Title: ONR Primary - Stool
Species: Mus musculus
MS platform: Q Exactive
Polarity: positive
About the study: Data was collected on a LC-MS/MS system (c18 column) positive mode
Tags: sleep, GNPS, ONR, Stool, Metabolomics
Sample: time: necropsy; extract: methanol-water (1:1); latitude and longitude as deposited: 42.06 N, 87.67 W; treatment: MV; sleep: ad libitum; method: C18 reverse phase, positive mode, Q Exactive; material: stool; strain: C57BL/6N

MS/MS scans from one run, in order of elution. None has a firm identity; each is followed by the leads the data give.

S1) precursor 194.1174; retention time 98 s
58.0655	18	C3H8N+
102.8668	1
105.0698	2
107.0493	3	C7H7O+ (loss of C4H9NO)
135.0439	65	C8H7O2+ (loss of C3H9N)
146.8914	1
194.1173	100	C11H16NO2+ (precursor)
Result: C11H16NO2+; most likely C11H16NO2 as [M]+. No structure assigned.
Chance of each structure for C11H16NO2 [M]+: 0.50 (4-carboxyphenyl)methyl-trimethylazanium, C[N+](C)(C)Cc1ccc(C(=O)O)cc1 | 0.06 (3-carboxyphenyl)methyl-trimethylazanium, C[N+](C)(C)Cc1cccc(C(=O)O)c1 | 0.44 none of these

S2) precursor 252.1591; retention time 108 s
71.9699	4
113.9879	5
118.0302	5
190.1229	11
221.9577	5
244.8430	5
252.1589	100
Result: C14H22NO3+; most likely C14H21NO3 as [M+H]+. No structure assigned.

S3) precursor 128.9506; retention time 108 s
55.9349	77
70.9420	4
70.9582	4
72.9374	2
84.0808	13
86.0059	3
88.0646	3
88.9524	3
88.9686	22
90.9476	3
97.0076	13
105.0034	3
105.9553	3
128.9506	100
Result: Likely inorganic or metal-containing ion.

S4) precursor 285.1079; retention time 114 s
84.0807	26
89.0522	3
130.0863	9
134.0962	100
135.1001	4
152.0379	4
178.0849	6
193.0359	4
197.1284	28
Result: Tentative formulas, best first: C12H17N2O6+ 0.60. Top candidate: [M+H]+ of C12H16N2O6. Assuming C12H17N2O6+: fragments: 197.1284 C10H17N2O2+, 134.0962 C9H12N+, 130.0863 C6H12NO2+, 84.0807 C5H10N+.

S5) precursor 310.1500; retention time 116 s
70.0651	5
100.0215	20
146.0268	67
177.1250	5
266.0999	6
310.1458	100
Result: Small ions: 70.0651 C4H8N+. Tentative formulas, best first: C13H28NO3S2+ 0.12.

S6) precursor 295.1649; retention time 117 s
50.0547	5
84.0807	8	C5H10N+
120.0447	7	C7H6NO+
136.0755	100	C8H10NO+
195.1127	14	C10H15N2O2+
206.1188	6
265.8406	6
295.1655	52	C15H23N2O4+ (precursor)
Result: C15H23N2O4+; most likely C15H22N2O4 as [M+H]+. No structure assigned. Likely class: Carboxylic acids and derivatives.
Chance of each structure for C15H22N2O4 [M+H]+: 0.12 2-(6-aminohexanoylamino)-3-(4-hydroxyphenyl)propanoic acid, NCCCCCC(=O)NC(Cc1ccc(O)cc1)C(=O)O | 0.88 none of these

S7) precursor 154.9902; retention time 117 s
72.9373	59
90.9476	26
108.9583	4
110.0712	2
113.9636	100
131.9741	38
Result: Likely inorganic or metal-containing ion.

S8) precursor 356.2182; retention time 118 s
61.0593	4
110.0711	53	C5H8N3+
156.0767	11	C6H10N3O2+
310.2116	9	C16H28N3O3+ (loss of CH2O2)
356.2172	100	C17H30N3O5+ (precursor)
Result: Best ion formula, uncertain: C17H30N3O5+. This scan alone may not settle the call.

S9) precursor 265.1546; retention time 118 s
55.0544	3
72.0810	100	C4H10N+
120.0805	9	C8H10N+
122.0711	3
143.1139	2
166.0860	16	C9H12NO2+ (loss of C5H9NO)
167.0734	2
177.0541	7	C10H9O3+ (loss of C4H12N2)
221.0556	10
238.7274	2
247.0702	14
248.1282	3
255.0218	2
265.1540	4	C14H21N2O3+ (precursor)
Result: Tentatively Valylphenylalanine, CC(C)C(N)C(=O)NC(Cc1ccccc1)C(=O)O or a related isomer (C14H20N2O3, [M+H]+).
Chance of each structure for C14H20N2O3 [M+H]+: 0.51 Valylphenylalanine, CC(C)C(N)C(=O)NC(Cc1ccccc1)C(=O)O | 0.49 none of these

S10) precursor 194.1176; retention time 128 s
58.0655	20	C3H8N+
107.0491	3
135.0439	72	C8H7O2+ (loss of C3H9N)
136.0473	3
150.1279	2
172.8825	2
194.1172	100	C11H16NO2+ (precursor)
Result: Tentatively (4-carboxyphenyl)methyl-trimethylazanium, C[N+](C)(C)Cc1ccc(C(=O)O)cc1 or a related isomer (C11H16NO2, [M]+).
Chance of each structure for C11H16NO2 [M]+: 0.50 (4-carboxyphenyl)methyl-trimethylazanium, C[N+](C)(C)Cc1ccc(C(=O)O)cc1 | 0.06 (3-carboxyphenyl)methyl-trimethylazanium, C[N+](C)(C)Cc1cccc(C(=O)O)c1 | 0.44 none of these

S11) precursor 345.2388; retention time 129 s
70.0655	9	C4H8N+
84.0808	100	C5H10N+
86.0965	10	C5H12N+
98.0964	65	C6H12N+
99.1283	6
125.8630	5
128.0713	26	C6H10NO2+
130.0866	12	C6H12NO2+
130.8848	6
134.0848	6
142.0860	84	C7H12NO2+
159.1129	80	C7H15N2O2+
298.2961	6
345.2368	52	C17H33N2O5+ (precursor)
Result: Best ion formula, uncertain: C17H33N2O5+. This scan alone may not settle the call.
Chance of each structure for C17H32N2O5 [M+H]+: 0.10 NCCCCC(NC(=O)CCCCCCCCCC(=O)O)C(=O)O (in silico) | 0.90 none of these

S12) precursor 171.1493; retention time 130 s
55.0546	6	C4H7+
72.0445	60	C3H6NO+ (loss of C6H13N)
72.0810	30	C4H10N+ (loss of C5H9NO)
72.9373	7
83.0858	9	C6H11+ (loss of C3H8N2O)
86.0964	25	C5H12N+ (loss of C4H7NO)
89.0709	83	C3H9N2O+ (loss of C6H10)
89.9397	8
107.9500	8
125.9606	9
130.9664	31
148.0186	7
148.9768	53
171.1489	100	C9H19N2O+ (precursor)
Result: Tentatively 3-Cyclohexyl-1,1-dimethylurea, CN(C)C(=O)NC1CCCCC1 (C9H18N2O, [M+H]+).
Chance of each structure for C9H18N2O [M+H]+: 0.58 3-Cyclohexyl-1,1-dimethylurea, CN(C)C(=O)NC1CCCCC1 | 0.42 none of these

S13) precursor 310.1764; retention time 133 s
55.0552	4
100.0754	5	C5H10NO+
110.0712	9	C5H8N3+
184.9930	4
245.1375	5
264.1696	100	C14H22N3O2+ (loss of CH2O2)
310.1752	55	C15H24N3O4+ (precursor)
Result: C15H24N3O4+; most likely C15H23N3O4 as [M+H]+. No structure assigned.
Chance of each structure for C15H23N3O4 [M+H]+: 0.07 CC(=O)CCCCCCC(=O)NC(Cc1cnc[nH]1)C(=O)O (in silico) | 0.05 CCCCCCCC(=O)C(=O)NC(Cc1cnc[nH]1)C(=O)O (in silico) | 0.05 O=CCCCCCCCC(=O)NC(Cc1cnc[nH]1)C(=O)O (in silico) | 0.83 none of these

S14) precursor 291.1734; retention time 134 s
84.0808	54	C5H10N+
111.0553	3
132.0839	100	C6H14NS+
176.9730	2
274.1080	3
282.9408	3
291.1729	19	C13H27N2O3S+ (precursor)
Result: C13H27N2O3S+; most likely C13H26N2O3S as [M+H]+. No structure assigned. This scan alone may not settle the call.

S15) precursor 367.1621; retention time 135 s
56.9934	4
63.9385	4
84.0811	7	C5H10N+
93.9510	4
147.0922	26	C9H11N2+
207.1123	7	C11H15N2O2+
281.1491	100	C14H21N2O4+ (loss of C2H2N2O2)
350.1351	36	C16H20N3O6+ (loss of NH3)
Result: Best ion formula, uncertain: C16H23N4O6+. This scan alone may not settle the call.

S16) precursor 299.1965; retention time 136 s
70.0656	6	C4H8N+
138.0910	10	C8H12NO+
194.1535	58	C12H20NO+
299.1956	100	C15H27N2O4+ (precursor)
Result: Best ion formula, uncertain: C15H27N2O4+.
Chance of each structure for C15H26N2O4 [M+H]+: 0.34 CCC(=O)C1CC(C(=O)O)NC1C(CC(C)C)NC(C)=O | 0.66 none of these

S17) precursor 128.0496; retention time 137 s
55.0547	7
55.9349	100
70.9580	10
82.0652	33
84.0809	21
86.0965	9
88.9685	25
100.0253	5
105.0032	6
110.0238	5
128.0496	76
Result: Best ion formula, uncertain: C9H6N+. This ion alone may not settle the call. Much of the strong signal is not assigned to this ion.

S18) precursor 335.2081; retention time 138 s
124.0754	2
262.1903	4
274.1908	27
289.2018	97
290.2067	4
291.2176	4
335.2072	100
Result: Mass differences fit CH2O2 to 289.2018. Tentative formulas, best first: C17H27N4O3+ 0.30.

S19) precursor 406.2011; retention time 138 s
61.0112	3
84.0808	36	C5H10N+
102.1113	2
114.0360	2
132.0841	100	C6H14NS+
319.2210	2
361.1100	2
371.7878	2
406.2013	10	C17H32N3O6S+ (precursor)
Result: Best ion formula, uncertain: C17H32N3O6S+.
Chance of each structure for C17H31N3O6S [M+H]+: 0.11 CSCCC(C(=O)NC(CCC(=O)O)C(=O)NC(C(=O)O)C(C)C)N(C)C (in silico) | 0.89 none of these

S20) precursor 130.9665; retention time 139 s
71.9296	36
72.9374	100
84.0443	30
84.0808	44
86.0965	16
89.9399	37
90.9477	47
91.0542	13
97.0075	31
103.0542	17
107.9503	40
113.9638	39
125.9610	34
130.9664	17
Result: Likely inorganic or metal-containing ion.

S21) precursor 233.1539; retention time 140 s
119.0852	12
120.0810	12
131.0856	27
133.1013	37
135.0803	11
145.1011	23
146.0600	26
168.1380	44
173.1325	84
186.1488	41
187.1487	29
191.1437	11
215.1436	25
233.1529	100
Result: Mass differences fit H2O to 215.1436, C2H2O to 191.1437, CH2O2 to 187.1487, C2H4O2 to 173.1325. Small ions: 173.1325 C13H17+, 145.1011 C11H13+, 135.0803 C9H11O+, 133.1013 C10H13+, 131.0856 C10H11+, 119.0852 C9H11+.

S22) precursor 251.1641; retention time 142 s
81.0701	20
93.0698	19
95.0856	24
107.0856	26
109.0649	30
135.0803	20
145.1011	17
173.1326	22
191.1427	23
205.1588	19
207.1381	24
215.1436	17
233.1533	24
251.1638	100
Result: Mass differences fit H2O to 233.1533, 2 H2O to 215.1436, CH2O2 to 205.1588, C2H4O2 to 191.1427. Small ions: 173.1326 C13H17+, 145.1011 C11H13+, 135.0803 C9H11O+, 109.0649 C7H9O+, 107.0856 C8H11+, 95.0856 C7H11+, 93.0698 C7H9+, 81.0701 C6H9+.

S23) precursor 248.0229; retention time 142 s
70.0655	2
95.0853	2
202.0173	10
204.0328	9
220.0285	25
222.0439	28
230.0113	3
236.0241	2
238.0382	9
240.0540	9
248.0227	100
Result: Likely calcium adduct ion: CaC10H10NO4+.

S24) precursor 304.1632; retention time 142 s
55.0547	4	C4H7+
70.0653	6	C4H8N+
72.0810	90	C4H10N+
118.0498	9	C4H8NO3+
132.0660	4	C5H10NO3+
146.0598	9	C9H8NO+
176.9510	4
177.0866	4
188.0707	100	C11H10NO2+
205.0976	57	C11H13N2O2+ (loss of C5H9NO)
206.0981	5
244.1555	7
245.1578	5
287.0928	5
Result: [M+H]+ of C16H21N3O3; probably Val-trp, CC(C)C(N)C(=O)NC(Cc1c[nH]c2ccccc12)C(=O)O or a near isomer.
Chance of each structure for C16H21N3O3 [M+H]+: 0.87 Val-trp, CC(C)C(N)C(=O)NC(Cc1c[nH]c2ccccc12)C(=O)O | 0.13 none of these

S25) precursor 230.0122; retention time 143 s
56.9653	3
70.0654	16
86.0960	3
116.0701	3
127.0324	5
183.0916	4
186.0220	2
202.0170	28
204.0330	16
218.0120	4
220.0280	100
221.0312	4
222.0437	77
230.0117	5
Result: Mass differences fit CO to 202.0170.

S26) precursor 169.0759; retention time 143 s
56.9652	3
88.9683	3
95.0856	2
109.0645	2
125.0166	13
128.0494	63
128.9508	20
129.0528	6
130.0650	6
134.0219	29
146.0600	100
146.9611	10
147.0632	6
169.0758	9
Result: Likely calcium adduct ion: CaC5H13N4+.

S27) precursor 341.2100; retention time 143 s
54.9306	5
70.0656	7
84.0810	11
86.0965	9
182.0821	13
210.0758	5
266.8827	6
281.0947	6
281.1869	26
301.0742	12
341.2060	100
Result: Small ions: 86.0965 C5H12N+, 84.0810 C5H10N+, 70.0656 C4H8N+. Possible markers: 86.0965 (leucine or isoleucine immonium), 84.0810 (lysine or pipecolate immonium), 70.0656 (proline immonium).

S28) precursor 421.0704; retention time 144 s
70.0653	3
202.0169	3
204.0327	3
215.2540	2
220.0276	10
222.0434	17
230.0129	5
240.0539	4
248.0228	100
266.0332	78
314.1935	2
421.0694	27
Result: Tentative formulas, best first: C18H17N2O8S+ 0.09.

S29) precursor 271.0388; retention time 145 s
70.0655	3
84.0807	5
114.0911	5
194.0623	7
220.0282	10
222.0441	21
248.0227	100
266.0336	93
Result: Likely metal adduct ion.
